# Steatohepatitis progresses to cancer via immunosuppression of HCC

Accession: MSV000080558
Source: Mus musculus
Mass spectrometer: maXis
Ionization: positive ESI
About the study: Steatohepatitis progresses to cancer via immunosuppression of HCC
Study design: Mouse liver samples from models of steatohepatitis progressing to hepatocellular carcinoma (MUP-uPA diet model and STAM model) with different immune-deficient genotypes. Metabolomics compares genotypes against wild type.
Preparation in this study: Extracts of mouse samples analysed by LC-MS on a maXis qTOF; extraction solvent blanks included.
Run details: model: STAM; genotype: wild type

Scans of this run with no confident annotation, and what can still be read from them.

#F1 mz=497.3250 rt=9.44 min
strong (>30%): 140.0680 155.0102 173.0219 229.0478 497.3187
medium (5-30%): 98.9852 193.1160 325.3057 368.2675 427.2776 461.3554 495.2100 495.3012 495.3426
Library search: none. Formula: undetermined.

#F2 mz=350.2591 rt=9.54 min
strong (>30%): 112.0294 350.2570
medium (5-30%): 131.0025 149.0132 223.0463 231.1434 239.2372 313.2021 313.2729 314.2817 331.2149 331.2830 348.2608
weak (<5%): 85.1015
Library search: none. Formula: undetermined. Small ions: 85.1015 C6H13+.

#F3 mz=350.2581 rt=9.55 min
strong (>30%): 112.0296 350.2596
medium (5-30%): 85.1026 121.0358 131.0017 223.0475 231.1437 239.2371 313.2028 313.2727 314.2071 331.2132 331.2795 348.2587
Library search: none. Formula: undetermined.

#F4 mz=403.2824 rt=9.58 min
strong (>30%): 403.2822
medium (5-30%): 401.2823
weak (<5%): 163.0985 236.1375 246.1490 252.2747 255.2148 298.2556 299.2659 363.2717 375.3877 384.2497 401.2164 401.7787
Tentative composition C23H40NaO4+. Another ion of the same compound would help confirm this.

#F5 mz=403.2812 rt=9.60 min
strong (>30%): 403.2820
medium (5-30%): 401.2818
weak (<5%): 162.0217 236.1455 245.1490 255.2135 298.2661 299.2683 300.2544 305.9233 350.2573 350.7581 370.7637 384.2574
Tentative composition C23H40NaO4+. Another ion of the same compound would help confirm this.

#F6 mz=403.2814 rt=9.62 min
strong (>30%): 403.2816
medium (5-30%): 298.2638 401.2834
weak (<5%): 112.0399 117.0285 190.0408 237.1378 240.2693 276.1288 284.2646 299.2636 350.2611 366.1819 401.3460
Tentative composition C23H40NaO4+. Another ion of the same compound would help confirm this.

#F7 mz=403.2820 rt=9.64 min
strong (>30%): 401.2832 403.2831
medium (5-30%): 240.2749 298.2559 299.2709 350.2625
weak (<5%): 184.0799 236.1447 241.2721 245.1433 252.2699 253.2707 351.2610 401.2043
Tentative composition C23H40NaO4+. Another ion of the same compound would help confirm this.

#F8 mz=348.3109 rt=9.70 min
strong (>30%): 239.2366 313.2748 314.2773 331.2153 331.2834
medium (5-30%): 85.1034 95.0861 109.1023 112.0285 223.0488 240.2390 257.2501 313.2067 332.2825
The ion is C19H42NO4+. A better scan would help confirm this.
